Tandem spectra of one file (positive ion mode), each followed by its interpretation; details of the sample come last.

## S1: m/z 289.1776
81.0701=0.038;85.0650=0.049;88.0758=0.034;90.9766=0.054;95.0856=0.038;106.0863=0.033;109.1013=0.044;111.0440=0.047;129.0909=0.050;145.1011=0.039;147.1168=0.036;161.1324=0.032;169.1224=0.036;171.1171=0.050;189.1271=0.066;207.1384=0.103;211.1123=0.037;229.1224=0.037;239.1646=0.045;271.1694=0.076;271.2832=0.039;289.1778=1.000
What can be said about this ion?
Likely formula C16H26O3 ([M+Na]+, ion C16H26NaO3+). Another ion of the same compound would help confirm this. (p = 0.90). tR 9.1 min.
Peak assignments: 81.0701 = C6H9+; 85.0650 = C5H9O+; 95.0856 = C7H11+; 109.1013 = C8H13+; 111.0440 = C6H7O2+; 129.0909 = C7H13O2+; 145.1011 = C11H13+; 147.1168 = C11H15+; 161.1324 = C12H17+; 169.1224 = C10H17O2+; 171.1171 = C13H15+; 189.1271 = C13H17O+; 207.1384 = C13H19O2+ (loss of C3H7NaO); 239.1646 = C14H23O3+ (loss of C2H3Na); 289.1778 = C16H26NaO3+ precursor

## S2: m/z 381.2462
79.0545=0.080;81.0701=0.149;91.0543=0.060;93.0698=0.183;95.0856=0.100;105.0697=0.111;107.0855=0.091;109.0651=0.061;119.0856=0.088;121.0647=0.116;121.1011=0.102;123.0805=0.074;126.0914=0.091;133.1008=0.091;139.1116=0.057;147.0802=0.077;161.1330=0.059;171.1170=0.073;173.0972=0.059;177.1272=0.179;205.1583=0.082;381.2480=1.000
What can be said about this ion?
By mass alone: 171.1170 C13H15+, 161.1330 C12H17+, 139.1116 C9H15O+, 133.1008 C10H13+, 126.0914 C7H12NO+, 123.0805 C8H11O+, 121.1011 C9H13+, 121.0647 C8H9O+, 119.0856 C9H11+, 109.0651 C7H9O+, 107.0855 C8H11+, 105.0697 C8H9+, 95.0856 C7H11+, 93.0698 C7H9+, 91.0543 C7H7+, 81.0701 C6H9+, 79.0545 C6H7+. Possible markers: 91.0543 (benzyl or tropylium). tR 8.3 min.

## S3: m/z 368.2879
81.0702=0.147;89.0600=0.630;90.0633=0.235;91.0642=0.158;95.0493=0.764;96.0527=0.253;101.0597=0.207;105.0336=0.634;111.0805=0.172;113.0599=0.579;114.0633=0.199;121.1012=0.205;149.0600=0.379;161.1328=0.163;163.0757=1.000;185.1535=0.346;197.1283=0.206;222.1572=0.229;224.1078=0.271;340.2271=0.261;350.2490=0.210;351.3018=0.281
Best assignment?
Ion formula C22H39O4+; adduct and structure open. The selected precursor is its M+1 isotope peak. (p = 0.92). tR 11.0 min.

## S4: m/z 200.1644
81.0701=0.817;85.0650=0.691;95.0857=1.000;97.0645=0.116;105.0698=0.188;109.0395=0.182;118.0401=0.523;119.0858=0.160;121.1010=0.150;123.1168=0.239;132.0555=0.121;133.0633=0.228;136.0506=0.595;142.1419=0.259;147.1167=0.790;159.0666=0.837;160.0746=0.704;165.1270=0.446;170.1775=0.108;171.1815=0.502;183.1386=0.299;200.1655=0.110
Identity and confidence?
Best ion formula, uncertain: C11H22NO2+. Possibly formed in the source. (p = 0.84). tR 10.9 min.
Peak assignments: 81.0701 = C6H9+; 85.0650 = C5H9O+; 95.0857 = C7H11+; 97.0645 = C6H9O+; 105.0698 = C8H9+ (loss of C3H13NO2); 119.0858 = C9H11+ (loss of C2H11NO2); 121.1010 = C9H13+ (loss of C2H9NO2); 123.1168 = C9H15+ (loss of C2H7NO2); 147.1167 = C11H15+ (loss of 2 H2O + NH3); 165.1270 = C11H17O+ (loss of H2O + NH3); 183.1386 = C11H19O2+ (loss of NH3); 200.1655 = C11H22NO2+ precursor

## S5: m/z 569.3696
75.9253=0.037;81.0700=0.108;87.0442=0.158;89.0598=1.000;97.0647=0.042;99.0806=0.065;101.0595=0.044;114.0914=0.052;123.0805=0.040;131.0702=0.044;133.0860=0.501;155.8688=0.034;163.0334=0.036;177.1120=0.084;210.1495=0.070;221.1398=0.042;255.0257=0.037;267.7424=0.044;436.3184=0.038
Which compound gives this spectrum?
By mass alone: 133.0860 C6H13O3+, 114.0914 C6H12NO+, 99.0806 C6H11O+, 89.0598 C4H9O2+, 87.0442 C4H7O2+, 81.0700 C6H9+. Possible markers: 133.0860 (polyethylene glycol unit), 89.0598 (polyethylene glycol unit). tR 6.5 min.

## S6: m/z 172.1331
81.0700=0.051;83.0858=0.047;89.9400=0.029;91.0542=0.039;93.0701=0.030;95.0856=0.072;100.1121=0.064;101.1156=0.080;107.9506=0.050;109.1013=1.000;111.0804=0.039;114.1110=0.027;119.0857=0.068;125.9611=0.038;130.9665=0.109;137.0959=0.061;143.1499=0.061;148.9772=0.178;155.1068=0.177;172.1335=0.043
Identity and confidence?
Likely formula C9H14O2 ([M+NH4]+, ion C9H18NO2+). (p = 0.80). tR 8.1 min.
Peak assignments: 81.0700 = C6H9+ (loss of C3H9NO2); 83.0858 = C6H11+ (loss of C3H7NO2); 95.0856 = C7H11+ (loss of C2H7NO2); 109.1013 = C8H13+ (loss of CH5NO2); 119.0857 = C9H11+ (loss of 2 H2O + NH3); 137.0959 = C9H13O+ (loss of H2O + NH3); 155.1068 = C9H15O2+ (loss of NH3); 172.1335 = C9H18NO2+ precursor

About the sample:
Source given for the study: environmental samples
Instrument: Q Exactive
Sample: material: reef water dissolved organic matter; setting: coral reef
Project: Moorea2021 Diel PearlJam Recharge
Repository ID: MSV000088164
